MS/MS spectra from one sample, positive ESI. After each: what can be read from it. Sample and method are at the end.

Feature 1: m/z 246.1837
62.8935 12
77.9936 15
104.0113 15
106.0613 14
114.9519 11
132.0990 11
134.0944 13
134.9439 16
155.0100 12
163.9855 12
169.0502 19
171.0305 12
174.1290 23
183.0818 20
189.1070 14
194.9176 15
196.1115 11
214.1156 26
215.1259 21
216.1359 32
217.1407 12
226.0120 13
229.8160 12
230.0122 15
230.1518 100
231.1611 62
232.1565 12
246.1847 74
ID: Best ion formula, uncertain: C16H24NO+. This scan alone may not settle the call. Much of the strong signal is not assigned to this ion. Retention 6.5 min.

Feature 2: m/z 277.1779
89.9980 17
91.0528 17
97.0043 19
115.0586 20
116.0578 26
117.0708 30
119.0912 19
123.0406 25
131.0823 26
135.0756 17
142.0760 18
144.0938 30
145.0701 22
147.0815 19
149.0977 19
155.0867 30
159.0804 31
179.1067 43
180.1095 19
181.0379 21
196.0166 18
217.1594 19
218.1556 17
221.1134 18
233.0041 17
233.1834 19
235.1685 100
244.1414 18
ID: Best ion formula, uncertain: C17H25O3+. Much of the strong signal is not assigned to this ion. Retention 6.0 min.

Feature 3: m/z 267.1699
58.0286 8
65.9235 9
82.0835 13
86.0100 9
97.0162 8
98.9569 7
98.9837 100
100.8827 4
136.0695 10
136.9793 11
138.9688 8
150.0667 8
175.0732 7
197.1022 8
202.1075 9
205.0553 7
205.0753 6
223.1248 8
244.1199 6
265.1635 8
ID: Likely formula C12H27O4P ([M+H]+, ion C12H28O4P+). Likely class: Organic phosphoric acids and derivatives. This scan alone may not settle the call. Retention 5.7 min.
Peak assignments: 98.9837: H4O4P+ (loss of C12H24)

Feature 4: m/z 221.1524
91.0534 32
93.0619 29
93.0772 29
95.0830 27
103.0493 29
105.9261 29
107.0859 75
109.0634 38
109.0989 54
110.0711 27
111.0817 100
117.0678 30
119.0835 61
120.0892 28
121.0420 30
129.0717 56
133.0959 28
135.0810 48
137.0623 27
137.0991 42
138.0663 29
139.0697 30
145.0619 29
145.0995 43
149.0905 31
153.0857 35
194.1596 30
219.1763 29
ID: Best ion formula, uncertain: C14H21O2+. Much of the strong signal is not assigned to this ion. Retention 6.4 min.

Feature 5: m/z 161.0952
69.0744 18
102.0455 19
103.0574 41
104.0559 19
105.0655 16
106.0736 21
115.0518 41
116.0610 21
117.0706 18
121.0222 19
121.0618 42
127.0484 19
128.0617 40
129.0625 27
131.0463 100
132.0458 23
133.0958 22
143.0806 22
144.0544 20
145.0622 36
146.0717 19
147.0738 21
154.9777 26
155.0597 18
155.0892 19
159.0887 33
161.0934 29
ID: Ion formula C11H13O+; adduct and structure open. This scan alone may not settle the call. Much of the strong signal is not assigned to this ion. Retention 6.0 min.

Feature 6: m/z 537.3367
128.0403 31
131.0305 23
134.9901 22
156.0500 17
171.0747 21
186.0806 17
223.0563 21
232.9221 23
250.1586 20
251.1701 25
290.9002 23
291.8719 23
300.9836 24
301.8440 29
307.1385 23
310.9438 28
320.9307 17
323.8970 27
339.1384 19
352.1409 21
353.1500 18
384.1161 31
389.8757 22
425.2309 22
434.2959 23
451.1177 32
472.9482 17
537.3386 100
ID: Best ion formula, uncertain: C28H50NaO8+. This scan alone may not settle the call. Much of the strong signal is not assigned to this ion. Retention 5.9 min.

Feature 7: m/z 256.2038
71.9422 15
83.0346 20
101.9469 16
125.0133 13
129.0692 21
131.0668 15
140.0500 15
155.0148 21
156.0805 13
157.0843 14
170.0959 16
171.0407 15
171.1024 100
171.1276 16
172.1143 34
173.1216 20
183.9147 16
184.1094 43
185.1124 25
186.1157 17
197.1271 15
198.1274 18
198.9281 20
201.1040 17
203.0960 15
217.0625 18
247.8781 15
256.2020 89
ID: Best ion formula, uncertain: C18H26N+. Much of the strong signal is not assigned to this ion. Retention 5.6 min.

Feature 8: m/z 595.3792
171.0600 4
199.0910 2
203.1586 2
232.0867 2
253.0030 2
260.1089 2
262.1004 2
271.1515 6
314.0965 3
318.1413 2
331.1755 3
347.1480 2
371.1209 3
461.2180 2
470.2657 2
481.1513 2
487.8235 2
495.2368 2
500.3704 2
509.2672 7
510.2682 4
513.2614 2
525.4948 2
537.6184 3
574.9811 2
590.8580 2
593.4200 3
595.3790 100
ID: Best ion formula, uncertain: C33H55O9+. This scan alone may not settle the call. Retention 6.2 min.

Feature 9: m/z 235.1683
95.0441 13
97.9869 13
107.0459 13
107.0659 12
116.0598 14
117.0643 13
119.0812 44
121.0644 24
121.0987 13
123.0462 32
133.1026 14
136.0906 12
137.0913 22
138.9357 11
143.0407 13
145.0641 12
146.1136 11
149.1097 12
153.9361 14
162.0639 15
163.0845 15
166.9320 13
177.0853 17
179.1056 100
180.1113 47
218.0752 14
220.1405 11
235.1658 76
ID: Ion formula C15H23O2+; adduct and structure open. This scan alone may not settle the call. Much of the strong signal is not assigned to this ion. Retention 5.9 min.

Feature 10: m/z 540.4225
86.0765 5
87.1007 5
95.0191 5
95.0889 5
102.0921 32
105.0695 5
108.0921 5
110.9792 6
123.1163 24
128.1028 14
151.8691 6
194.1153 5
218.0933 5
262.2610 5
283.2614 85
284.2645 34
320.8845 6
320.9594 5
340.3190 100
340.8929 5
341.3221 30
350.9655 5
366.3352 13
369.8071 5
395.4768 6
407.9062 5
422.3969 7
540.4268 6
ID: Likely formula C31H57NO6 ([M+H]+, ion C31H58NO6+). Likely class: Fatty Acyls. Retention 6.1 min.
Peak assignments: 102.0921: C5H12NO+ | 105.0695: C8H9+ | 123.1163: C9H15+ | 194.1153: C11H16NO2+ | 283.2614: C18H35O2+ | 340.3190: C21H42NO2+ | 366.3352: C23H44NO2+ (loss of C8H14O4) | 422.3969: C27H52NO2+ (loss of C4H6O4) | 540.4268: precursor
Chance of each structure for C31H57NO6 [M+H]+: CCCCCCCCCCCCCCCC(=O)OCCN1C(C)(C)CC(OC(=O)CCC(=O)O)CC1(C)C (in silico): 0.23 | none of these: 0.77

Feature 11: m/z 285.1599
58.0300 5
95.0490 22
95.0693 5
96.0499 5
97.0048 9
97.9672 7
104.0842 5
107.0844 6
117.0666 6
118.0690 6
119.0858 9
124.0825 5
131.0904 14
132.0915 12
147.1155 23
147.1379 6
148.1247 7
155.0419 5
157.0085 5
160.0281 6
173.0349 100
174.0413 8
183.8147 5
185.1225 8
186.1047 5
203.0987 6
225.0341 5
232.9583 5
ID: Likely formula C15H25O3P ([M+H]+, ion C15H26O3P+). Likely class: Benzene and substituted derivatives. This scan alone may not settle the call. Retention 5.9 min.
Peak assignments: 97.0048: CH6O3P+ (loss of C14H20) | 107.0844: C8H11+ (loss of C7H15O3P) | 119.0858: C9H11+ (loss of C6H15O3P) | 147.1155: C11H15+ (loss of C4H11O3P) | 173.0349: C7H10O3P+ (loss of C8H16)

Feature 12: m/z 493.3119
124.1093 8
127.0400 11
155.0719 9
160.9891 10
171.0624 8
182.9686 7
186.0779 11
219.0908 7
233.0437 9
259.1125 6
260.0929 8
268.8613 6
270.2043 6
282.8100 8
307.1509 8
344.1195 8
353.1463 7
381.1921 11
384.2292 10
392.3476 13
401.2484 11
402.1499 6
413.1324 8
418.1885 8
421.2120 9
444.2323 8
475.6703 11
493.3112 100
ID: Best ion formula, uncertain: C26H46NaO7+. This spectrum alone may not be enough to confirm it. Retention 5.9 min.

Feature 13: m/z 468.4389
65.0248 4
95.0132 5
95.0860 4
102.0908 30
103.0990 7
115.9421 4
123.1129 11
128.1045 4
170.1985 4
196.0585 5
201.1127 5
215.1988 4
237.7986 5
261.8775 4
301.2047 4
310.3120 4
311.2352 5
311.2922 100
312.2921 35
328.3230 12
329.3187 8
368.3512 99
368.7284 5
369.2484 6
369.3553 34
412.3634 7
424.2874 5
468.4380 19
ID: [M+H]+ of C29H57NO3; a weak lead is CCCCCCCCCCCCCCCCCC(=O)OCCN1C(C)(C)CC(O)CC1(C)C or something close to it. Likely class: Fatty Acyls. Retention 6.4 min.
Peak assignments: 65.0248: CH5O3+ | 95.0132: C5H3O2+ | 95.0860: C7H11+ | 102.0908: C5H12NO+ | 215.1988: C13H27O2+ | 310.3120: C20H40NO+ (loss of C9H18O2) | 311.2922: C20H39O2+ (loss of C9H19NO) | 312.2921: C19H38NO2+ (loss of C10H20O) | 328.3230: C20H42NO2+ (loss of C9H16O) | 368.3512: C23H46NO2+ (loss of C6H12O) | 468.4380: precursor
Chance of each structure for C29H57NO3 [M+H]+: CCCCCCCCCCCCCCCCCC(=O)OCCN1C(C)(C)CC(O)CC1(C)C: 0.59 | none of these: 0.41

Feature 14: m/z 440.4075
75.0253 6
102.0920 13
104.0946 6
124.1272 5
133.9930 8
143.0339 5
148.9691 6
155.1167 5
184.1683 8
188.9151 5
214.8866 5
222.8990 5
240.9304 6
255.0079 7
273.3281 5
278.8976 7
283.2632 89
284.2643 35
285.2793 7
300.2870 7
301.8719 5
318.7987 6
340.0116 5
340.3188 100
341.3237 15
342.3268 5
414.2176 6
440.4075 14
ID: Likely formula C27H53NO3 ([M+H]+, ion C27H54NO3+). This scan alone may not settle the call. Retention 6.0 min.
Peak assignments: 102.0920: C5H12NO+ | 184.1683: C11H22NO+ | 283.2632: C18H35O2+ (loss of C9H19NO) | 285.2793: C18H37O2+ (loss of C9H17NO) | 300.2870: C18H38NO2+ (loss of C9H16O) | 340.3188: C21H42NO2+ (loss of C6H12O) | 440.4075: precursor
Chance of each structure for C27H53NO3 [M+H]+: CCCCCCCCCCCCCCCC(=O)OCCN1C(C)(C)CC(O)CC1(C)C (in silico): 0.16 | none of these: 0.84

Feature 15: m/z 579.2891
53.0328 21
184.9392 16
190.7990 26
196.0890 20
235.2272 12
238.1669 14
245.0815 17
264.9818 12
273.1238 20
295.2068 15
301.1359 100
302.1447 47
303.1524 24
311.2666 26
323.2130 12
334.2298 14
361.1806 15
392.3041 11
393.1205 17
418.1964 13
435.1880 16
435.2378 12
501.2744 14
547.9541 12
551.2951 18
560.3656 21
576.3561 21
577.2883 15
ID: Best ion formula, uncertain: C32H44NaO8+. This scan alone may not settle the call. Much of the strong signal is not assigned to this ion. Retention 6.2 min.

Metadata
Acquired on: maXis
Sample metadata: extract: methanol; run type: standard; dose: 10 µM
Dataset: NIH Pharmacologically Active Library
Repository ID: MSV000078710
